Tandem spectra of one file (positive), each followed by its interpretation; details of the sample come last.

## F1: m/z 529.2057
55.0539 = 5.72 (C4H7+ from *C(C)=CC) / 83.0489 = 59.96 (C5H7O+ from *C(=O)C(C)=CC) / 171.1008 = 3.14 / 193.0830 = 100.00 (C9H14NaO3+) / 239.0884 = 4.28 (C10H16NaO5+) / 291.1219 = 9.27 (C16H19O5+ from *C(C)C(OC(=O)C(C)=CC)c1cc(OC)c2c(c1)OCO2) / 429.1520 = 32.64 / 529.2037 = 9.82 (C26H34NaO10+ (precursor))
Interpretation: [M+Na]+ of C26H34O10, probably Neohelmanthicin A, CC=C(C)C(=O)OC(c1cc(OC)c2c(c1)OCO2)C(C)OC(=O)C(C)(O)C(C)OC(=O)C(C)=CC. tR 3.3 min.
Candidates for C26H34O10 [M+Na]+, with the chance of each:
- 0.73 Neohelmanthicin A, CC=C(C)C(=O)OC(c1cc(OC)c2c(c1)OCO2)C(C)OC(=O)C(C)(O)C(C)OC(=O)C(C)=CC
- 0.03 CC=C(C)C(=O)OC(c1cc(OC)c2c(c1)OCO2)C(C)OC(=O)C(C)(OC(=O)C(C)=CC)C(C)O
- 0.24 none of these

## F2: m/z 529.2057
53.0376 = 2.83 / 55.0535 = 10.89 (C4H7+ from *C(C)=CC) / 83.0489 = 58.64 (C5H7O+ from *C(=O)C(C)=CC) / 171.1016 = 2.22 / 172.1029 = 2.78 / 193.0828 = 100.00 (C9H14NaO3+) / 193.1464 = 2.77 / 194.0849 = 4.34 / 198.9737 = 2.82 / 209.0819 = 2.82 / 217.1226 = 3.41 / 239.0870 = 3.92 / 291.1222 = 14.21 (C16H19O5+ from *C(C)C(OC(=O)C(C)=CC)c1cc(OC)c2c(c1)OCO2) / 327.0826 = 2.94 / 429.1521 = 42.46 / 430.1535 = 5.17 / 441.1960 = 2.63 / 529.2054 = 8.98 (C26H34NaO10+ (precursor))
Interpretation: [M+Na]+ of C26H34O10, probably Neohelmanthicin A, CC=C(C)C(=O)OC(c1cc(OC)c2c(c1)OCO2)C(C)OC(=O)C(C)(O)C(C)OC(=O)C(C)=CC. tR 3.3 min.
Candidates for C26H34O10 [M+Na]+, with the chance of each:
- 0.72 Neohelmanthicin A, CC=C(C)C(=O)OC(c1cc(OC)c2c(c1)OCO2)C(C)OC(=O)C(C)(O)C(C)OC(=O)C(C)=CC
- 0.03 CC=C(C)C(=O)OC(c1cc(OC)c2c(c1)OCO2)C(C)OC(=O)C(C)(OC(=O)C(C)=CC)C(C)O
- 0.25 none of these

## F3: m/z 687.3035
95.0863 = 4.03 (C7H11+) / 99.1173 = 4.03 (C7H15+) / 133.1030 = 4.20 / 135.1149 = 3.30 / 178.0496 = 12.70 (C9H8NO3+) / 211.1207 = 3.72 / 253.1317 = 4.91 (C16H17N2O+) / 257.1141 = 4.06 (C11H17N2O5+) / 268.1519 = 4.17 / 291.1129 = 4.25 / 297.0831 = 3.58 / 303.1592 = 3.38 / 310.1293 = 3.94 / 372.1230 = 4.03 (C23H18NO4+) / 384.1320 = 4.11 (C23H18N3O3+) / 389.2411 = 3.50 / 412.1649 = 27.69 (C25H22N3O3+) / 428.1619 = 4.78 (C25H22N3O4+) / 430.1738 = 3.83 / 440.1596 = 100.00 (C26H22N3O4+) / 441.1629 = 4.71 / 443.2112 = 3.95 / 470.1731 = 5.47 (C27H24N3O5+) / 517.2263 = 4.03 (C25H33N4O8+ (C12H10O lost)) / 526.2196 = 4.87 / 545.2084 = 3.87 / 587.2261 = 8.15 / 613.2629 = 4.48 (C34H37N4O7+ (C3H6O2 lost))
Interpretation: Tentative composition C37H43N4O9+. A better scan would help confirm this. tR 3.3 min.

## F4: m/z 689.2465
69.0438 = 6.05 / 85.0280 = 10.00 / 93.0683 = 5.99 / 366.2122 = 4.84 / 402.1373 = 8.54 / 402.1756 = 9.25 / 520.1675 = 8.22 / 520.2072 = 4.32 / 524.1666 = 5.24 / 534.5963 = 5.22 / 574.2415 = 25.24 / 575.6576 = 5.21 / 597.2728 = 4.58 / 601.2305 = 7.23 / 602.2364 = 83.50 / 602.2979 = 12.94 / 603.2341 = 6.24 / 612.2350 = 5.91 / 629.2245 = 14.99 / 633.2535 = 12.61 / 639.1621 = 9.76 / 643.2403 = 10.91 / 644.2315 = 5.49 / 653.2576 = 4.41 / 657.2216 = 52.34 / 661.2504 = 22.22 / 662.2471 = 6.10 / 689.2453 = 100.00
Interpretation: Neutral losses: CO to 661.2504, CH4O to 657.2216, CH2O2 to 643.2403, C2H4O2 to 629.2245. Low-mass fragments fit 85.0280 C4H5O2+, 69.0438 C3H5N2+. Ranked ion formulas (unconfirmed): C38H38N2NaO9+ (score 0.44, explains 87%); C35H42KN2O10+ (score 0.18, explains 86%); C35H37N4O11+ (score 0.13, explains 84%). tR 3.3 min.

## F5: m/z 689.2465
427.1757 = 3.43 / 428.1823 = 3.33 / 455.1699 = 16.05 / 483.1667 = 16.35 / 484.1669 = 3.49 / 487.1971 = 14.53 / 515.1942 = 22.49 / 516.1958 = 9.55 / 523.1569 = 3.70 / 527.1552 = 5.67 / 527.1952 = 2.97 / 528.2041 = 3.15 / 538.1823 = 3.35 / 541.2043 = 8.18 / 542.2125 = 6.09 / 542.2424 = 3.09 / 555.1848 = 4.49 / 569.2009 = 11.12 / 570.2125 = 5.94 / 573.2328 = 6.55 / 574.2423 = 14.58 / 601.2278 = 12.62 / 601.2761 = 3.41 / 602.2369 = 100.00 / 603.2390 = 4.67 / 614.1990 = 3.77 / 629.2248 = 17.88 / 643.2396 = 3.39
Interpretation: Neutral losses: C2H4O2 to 629.2248. Ranked ion formulas (unconfirmed): C38H38N2NaO9+ (score 0.25, explains 100%). tR 3.3 min.

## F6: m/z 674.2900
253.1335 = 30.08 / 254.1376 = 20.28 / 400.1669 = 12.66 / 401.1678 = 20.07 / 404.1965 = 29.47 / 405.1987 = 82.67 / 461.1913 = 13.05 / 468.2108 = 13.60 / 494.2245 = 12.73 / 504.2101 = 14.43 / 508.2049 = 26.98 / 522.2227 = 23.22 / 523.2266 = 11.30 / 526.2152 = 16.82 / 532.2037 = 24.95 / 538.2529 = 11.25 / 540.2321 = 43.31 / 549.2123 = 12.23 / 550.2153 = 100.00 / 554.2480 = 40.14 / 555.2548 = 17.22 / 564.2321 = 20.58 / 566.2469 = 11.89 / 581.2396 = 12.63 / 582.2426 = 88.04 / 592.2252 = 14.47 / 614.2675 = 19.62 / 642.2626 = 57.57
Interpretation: Ion C36H41N4O9+, likely [M+H]+ of C36H40N4O9; structure open. What was isolated is the M+1 isotope of that ion. tR 3.4 min.

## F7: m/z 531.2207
43.0538 = 2.81 / 55.0535 = 78.42 (C4H7+) / 57.0693 = 71.78 (C4H9+) / 83.0487 = 100.00 (C5H7O+) / 83.0933 = 3.20 / 85.0641 = 13.76 (C5H9O+) / 133.0643 = 4.05 (C9H9O+) / 137.0595 = 2.83 / 161.0598 = 2.20 / 179.0689 = 2.81 / 189.0897 = 2.76 / 191.0688 = 5.95 (C11H11O3+) / 195.0985 = 21.48 (C9H16NaO3+) / 207.0637 = 2.02 / 209.0806 = 5.19 (C11H13O4+) / 431.1677 = 2.31
Interpretation: [M+Na]+ of C26H36O10; a weak lead is CC=C(C)C(=O)OC(c1cc(OC)c2c(c1)OCO2)C(C)OC(=O)C(C)(O)C(C)OC(=O)CC(C)C or something close to it. tR 3.4 min.
Candidates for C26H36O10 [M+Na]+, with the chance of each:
- 0.34 CC=C(C)C(=O)OC(c1cc(OC)c2c(c1)OCO2)C(C)OC(=O)C(C)(O)C(C)OC(=O)CC(C)C
- 0.15 CC=C(C)C(=O)OC(c1cc(OC)c2c(c1)OCO2)C(C)OC(=O)C(C)(O)C(C)OC(=O)C(C)CC
- 0.05 COc1cc(C(OC(=O)C=C(C)C)C(C)OC(=O)C(C)(O)C(C)OC(=O)CC(C)C)cc2c1OCO2
- 0.46 none of these

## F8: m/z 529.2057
55.0540 = 0.86 / 83.0488 = 9.63 (C5H7O+ from *C(=O)C(C)=CC) / 84.0513 = 1.36 / 193.0829 = 36.77 (C9H14NaO3+) / 193.1517 = 1.24 / 199.0958 = 1.19 / 215.0660 = 1.73 (C11H12NaO3+) / 263.1255 = 1.08 / 291.1227 = 16.20 (C16H19O5+ from *C(C)C(OC(=O)C(C)=CC)c1cc(OC)c2c(c1)OCO2) / 292.1277 = 1.28 / 313.1053 = 0.79 / 429.1521 = 5.58 / 529.2042 = 100.00 (C26H34NaO10+ (precursor))
Interpretation: [M+Na]+ of C26H34O10, probably Neohelmanthicin A, CC=C(C)C(=O)OC(c1cc(OC)c2c(c1)OCO2)C(C)OC(=O)C(C)(O)C(C)OC(=O)C(C)=CC. tR 3.3 min.
Candidates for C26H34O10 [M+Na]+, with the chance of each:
- 0.71 Neohelmanthicin A, CC=C(C)C(=O)OC(c1cc(OC)c2c(c1)OCO2)C(C)OC(=O)C(C)(O)C(C)OC(=O)C(C)=CC
- 0.03 CC=C(C)C(=O)OC(c1cc(OC)c2c(c1)OCO2)C(C)OC(=O)C(C)(OC(=O)C(C)=CC)C(C)O
- 0.26 none of these

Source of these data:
Organism: Thapsia garganica
Preparation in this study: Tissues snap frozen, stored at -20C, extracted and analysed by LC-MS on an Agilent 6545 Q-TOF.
Data set: Thapsia Chemical Defense
Keywords: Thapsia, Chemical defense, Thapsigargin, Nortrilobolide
